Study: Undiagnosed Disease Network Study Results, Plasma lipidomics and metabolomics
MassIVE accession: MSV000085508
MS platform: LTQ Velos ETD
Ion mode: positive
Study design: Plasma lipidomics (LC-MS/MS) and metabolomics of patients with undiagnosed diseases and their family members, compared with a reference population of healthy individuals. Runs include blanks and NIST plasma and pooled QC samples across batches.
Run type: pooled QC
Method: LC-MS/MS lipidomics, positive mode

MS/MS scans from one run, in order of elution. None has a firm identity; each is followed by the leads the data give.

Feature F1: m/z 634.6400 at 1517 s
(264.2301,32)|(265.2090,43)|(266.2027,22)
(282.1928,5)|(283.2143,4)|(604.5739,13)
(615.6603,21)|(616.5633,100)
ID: Ion formula probably C42H82NO2+. The selected precursor is its M+2 isotope peak.

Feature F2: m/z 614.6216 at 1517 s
(264.2683,100) = C18H34N+|(614.6230,17) = C42H80NO+ precursor
ID: Likely the lipid Cer 42:1;O2 (C42H83NO3, [M+H-2H2O]+). (p = 0.88)

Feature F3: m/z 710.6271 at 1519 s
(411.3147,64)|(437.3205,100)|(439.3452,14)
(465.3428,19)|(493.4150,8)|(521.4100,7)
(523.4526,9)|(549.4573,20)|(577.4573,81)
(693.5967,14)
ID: Ion formula C43H84NO6+; adduct and structure open. This scan alone may not settle the call. Much of the strong signal is not assigned to this ion.

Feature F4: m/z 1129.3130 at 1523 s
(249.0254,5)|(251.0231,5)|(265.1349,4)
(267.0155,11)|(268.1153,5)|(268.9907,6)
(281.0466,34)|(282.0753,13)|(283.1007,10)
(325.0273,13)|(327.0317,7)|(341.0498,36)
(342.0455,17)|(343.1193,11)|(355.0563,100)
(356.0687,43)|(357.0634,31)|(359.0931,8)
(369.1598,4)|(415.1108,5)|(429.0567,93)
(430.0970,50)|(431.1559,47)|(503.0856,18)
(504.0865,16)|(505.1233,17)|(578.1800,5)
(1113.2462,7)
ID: Reads as siloxane background ion. This scan alone may not settle the call. (p = 0.93)

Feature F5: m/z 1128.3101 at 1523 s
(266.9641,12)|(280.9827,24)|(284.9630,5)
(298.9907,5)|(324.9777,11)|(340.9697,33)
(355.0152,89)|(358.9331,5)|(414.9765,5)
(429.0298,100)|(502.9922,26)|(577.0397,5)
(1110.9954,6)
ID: Reads as siloxane background ion. This scan alone may not settle the call. (p = 0.93)

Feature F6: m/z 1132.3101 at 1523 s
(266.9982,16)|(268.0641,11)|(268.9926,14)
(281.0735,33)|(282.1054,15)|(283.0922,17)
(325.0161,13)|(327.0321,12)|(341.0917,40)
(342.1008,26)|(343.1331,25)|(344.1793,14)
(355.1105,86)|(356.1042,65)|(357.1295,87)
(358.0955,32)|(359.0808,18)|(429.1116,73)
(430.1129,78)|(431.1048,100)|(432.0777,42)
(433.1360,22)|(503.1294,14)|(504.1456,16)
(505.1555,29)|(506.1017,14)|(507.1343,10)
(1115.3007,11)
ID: Reads as siloxane background ion. This scan alone may not settle the call. (p = 0.93)

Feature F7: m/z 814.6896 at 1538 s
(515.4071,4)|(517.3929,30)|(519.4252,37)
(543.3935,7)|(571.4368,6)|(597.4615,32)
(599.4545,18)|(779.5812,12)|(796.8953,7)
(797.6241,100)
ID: Ion formula probably C51H92NO6+. Much of the strong signal is not assigned to this ion.

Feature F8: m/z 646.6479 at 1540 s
(264.2481,74)|(278.2639,8)|(282.2633,6)
(292.2759,5)|(382.4022,6) = C25H52NO+|(616.5917,17)
(628.6136,100) = C43H80O2+•
ID: Tentatively the lipid Cer 43:1;O2 (C43H85NO3, [M+H-H2O]+). This scan alone may not settle the call. (p = 0.65)

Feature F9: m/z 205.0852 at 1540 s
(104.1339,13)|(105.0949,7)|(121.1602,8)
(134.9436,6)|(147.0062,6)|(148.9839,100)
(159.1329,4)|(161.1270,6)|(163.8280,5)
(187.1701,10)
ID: Ion formula probably C12H13O3+. This scan alone may not settle the call. Much of the strong signal is not assigned to this ion.

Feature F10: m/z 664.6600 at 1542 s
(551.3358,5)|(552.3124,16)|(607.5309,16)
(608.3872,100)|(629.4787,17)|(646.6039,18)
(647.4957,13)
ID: Ion formula probably C43H86NO3+. This scan alone may not settle the call. Much of the strong signal is not assigned to this ion.

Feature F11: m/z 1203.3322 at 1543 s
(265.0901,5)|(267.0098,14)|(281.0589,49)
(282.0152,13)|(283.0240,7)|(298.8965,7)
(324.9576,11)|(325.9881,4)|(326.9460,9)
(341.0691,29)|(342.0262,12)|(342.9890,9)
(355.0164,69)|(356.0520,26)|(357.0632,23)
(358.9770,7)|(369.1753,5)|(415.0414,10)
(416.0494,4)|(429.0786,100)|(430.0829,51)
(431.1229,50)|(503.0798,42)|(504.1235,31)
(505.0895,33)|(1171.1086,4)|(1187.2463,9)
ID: Reads as siloxane background ion. This scan alone may not settle the call. (p = 0.93)

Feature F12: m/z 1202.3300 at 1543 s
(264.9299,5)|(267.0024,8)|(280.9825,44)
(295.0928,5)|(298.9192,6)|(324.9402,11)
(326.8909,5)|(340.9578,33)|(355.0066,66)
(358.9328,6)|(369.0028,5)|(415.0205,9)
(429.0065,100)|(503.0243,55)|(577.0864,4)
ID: Reads as siloxane background ion. This scan alone may not settle the call. (p = 0.93)

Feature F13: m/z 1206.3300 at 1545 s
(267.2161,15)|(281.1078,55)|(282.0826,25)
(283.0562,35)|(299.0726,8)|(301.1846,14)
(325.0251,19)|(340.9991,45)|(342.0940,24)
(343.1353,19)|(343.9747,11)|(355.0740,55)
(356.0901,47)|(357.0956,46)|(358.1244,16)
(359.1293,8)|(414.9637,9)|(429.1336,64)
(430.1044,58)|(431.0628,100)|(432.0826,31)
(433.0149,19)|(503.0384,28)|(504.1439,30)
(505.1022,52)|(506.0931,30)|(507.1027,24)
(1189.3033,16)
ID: Reads as siloxane background ion. This scan alone may not settle the call. (p = 0.93)

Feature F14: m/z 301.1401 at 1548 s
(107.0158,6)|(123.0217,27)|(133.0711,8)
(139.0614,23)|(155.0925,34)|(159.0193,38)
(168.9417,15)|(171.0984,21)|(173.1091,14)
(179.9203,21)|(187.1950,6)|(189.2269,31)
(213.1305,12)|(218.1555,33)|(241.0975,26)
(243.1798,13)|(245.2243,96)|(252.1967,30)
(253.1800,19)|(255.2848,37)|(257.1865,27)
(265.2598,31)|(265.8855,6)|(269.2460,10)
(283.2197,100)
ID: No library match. No formula scored well. Low-mass fragments fit 155.0925 C6H11N4O+, 139.0614 C5H7N4O+.

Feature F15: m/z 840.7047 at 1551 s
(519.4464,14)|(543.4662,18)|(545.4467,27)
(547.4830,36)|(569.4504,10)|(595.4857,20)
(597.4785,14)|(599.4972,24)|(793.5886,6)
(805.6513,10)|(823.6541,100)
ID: Ion formula probably C53H94NO6+. Much of the strong signal is not assigned to this ion.

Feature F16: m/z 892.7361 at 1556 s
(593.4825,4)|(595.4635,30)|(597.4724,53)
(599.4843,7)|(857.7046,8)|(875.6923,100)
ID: Ion formula C57H98NO6+; adduct and structure open.

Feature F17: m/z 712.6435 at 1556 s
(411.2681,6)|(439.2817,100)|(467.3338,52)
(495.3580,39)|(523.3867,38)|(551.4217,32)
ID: Ion formula probably C43H86NO6+. Much of the strong signal is not assigned to this ion.

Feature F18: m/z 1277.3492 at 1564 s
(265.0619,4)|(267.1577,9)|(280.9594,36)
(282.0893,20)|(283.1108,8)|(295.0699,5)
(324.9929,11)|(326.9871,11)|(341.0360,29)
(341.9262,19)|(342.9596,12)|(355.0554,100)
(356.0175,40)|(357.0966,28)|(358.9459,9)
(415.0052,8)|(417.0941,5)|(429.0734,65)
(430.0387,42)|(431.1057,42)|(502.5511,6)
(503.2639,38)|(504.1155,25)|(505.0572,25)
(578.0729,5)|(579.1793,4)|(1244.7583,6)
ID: Reads as siloxane background ion. This scan alone may not settle the call. (p = 0.93)

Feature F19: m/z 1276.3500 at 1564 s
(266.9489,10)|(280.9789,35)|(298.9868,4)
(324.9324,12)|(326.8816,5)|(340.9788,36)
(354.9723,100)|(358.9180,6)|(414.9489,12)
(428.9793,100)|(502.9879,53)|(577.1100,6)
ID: Reads as siloxane background ion. This scan alone may not settle the call. (p = 0.93)
